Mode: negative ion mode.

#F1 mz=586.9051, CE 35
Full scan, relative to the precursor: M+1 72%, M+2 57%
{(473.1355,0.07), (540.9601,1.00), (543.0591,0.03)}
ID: Reads as inorganic or metal-containing ion. Retention 10.0 min.

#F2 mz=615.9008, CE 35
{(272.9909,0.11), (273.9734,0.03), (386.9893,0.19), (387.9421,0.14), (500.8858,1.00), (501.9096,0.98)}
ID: Reads as inorganic or metal-containing ion. Retention 10.1 min.

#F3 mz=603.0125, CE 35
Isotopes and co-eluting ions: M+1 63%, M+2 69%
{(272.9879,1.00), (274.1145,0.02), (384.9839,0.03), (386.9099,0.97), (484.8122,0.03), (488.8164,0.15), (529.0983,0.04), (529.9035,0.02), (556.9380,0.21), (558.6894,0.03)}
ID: Reads as inorganic or metal-containing ion. Retention 10.4 min.

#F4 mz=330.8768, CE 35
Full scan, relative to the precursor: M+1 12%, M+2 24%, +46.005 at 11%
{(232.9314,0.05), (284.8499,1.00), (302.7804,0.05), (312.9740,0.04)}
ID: Reads as inorganic or metal-containing ion. Retention 10.5 min.

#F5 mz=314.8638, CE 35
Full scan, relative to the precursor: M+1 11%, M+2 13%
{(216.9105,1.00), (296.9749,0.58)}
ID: Reads as inorganic or metal-containing ion. A better scan would help confirm this. Retention 10.5 min.

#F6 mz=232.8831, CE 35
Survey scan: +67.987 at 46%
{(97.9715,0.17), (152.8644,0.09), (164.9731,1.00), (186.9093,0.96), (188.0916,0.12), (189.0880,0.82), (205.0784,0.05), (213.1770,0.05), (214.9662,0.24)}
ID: Reads as inorganic or metal-containing ion. Retention 10.6 min.

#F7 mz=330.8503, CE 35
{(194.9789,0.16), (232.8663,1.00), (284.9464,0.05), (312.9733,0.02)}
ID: Reads as inorganic or metal-containing ion. Retention 10.6 min.

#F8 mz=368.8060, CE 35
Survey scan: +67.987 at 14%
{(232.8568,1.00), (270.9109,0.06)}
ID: Reads as inorganic or metal-containing ion. Retention 10.6 min.

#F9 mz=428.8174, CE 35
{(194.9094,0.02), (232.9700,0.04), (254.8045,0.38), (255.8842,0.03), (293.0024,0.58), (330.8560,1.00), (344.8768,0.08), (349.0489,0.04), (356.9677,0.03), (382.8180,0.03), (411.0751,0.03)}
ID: Reads as inorganic or metal-containing ion. Retention 10.6 min.

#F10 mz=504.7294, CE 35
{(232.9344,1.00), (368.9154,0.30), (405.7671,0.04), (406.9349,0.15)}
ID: Reads as inorganic or metal-containing ion. Retention 10.6 min.

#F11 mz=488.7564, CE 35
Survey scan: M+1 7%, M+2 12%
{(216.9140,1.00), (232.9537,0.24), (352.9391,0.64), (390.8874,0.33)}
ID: Reads as inorganic or metal-containing ion. Retention 10.6 min.

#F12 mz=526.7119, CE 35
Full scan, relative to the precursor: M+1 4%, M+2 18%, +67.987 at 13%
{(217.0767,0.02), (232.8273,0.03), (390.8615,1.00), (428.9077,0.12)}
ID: Reads as inorganic or metal-containing ion. Retention 10.7 min.

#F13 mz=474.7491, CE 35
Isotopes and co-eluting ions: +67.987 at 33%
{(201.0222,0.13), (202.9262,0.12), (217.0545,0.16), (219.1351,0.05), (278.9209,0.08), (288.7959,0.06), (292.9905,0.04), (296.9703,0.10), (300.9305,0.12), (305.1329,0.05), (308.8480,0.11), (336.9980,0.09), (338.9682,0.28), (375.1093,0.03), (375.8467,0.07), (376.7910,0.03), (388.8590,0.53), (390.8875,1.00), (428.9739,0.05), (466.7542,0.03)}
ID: Reads as inorganic or metal-containing ion. Retention 10.9 min.

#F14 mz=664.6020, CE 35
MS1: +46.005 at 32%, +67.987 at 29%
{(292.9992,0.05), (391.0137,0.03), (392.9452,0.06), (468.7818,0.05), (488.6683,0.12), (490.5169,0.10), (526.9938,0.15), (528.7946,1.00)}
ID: Reads as inorganic or metal-containing ion. Retention 11.0 min.

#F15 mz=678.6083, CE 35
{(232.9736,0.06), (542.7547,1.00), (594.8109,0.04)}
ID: Reads as inorganic or metal-containing ion. Retention 11.0 min.

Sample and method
Listed for the study as a whole: Petroselinum crispum, blank sample
Instrument: LTQ-FT (Thermo Fisher Scientific)
This injection: cultivar: Paramount; treatment: cultivation shelf grown, 15N labeled; organism: Petroselinum crispum; tissue: root
Title: LC-MS analysis of parsley
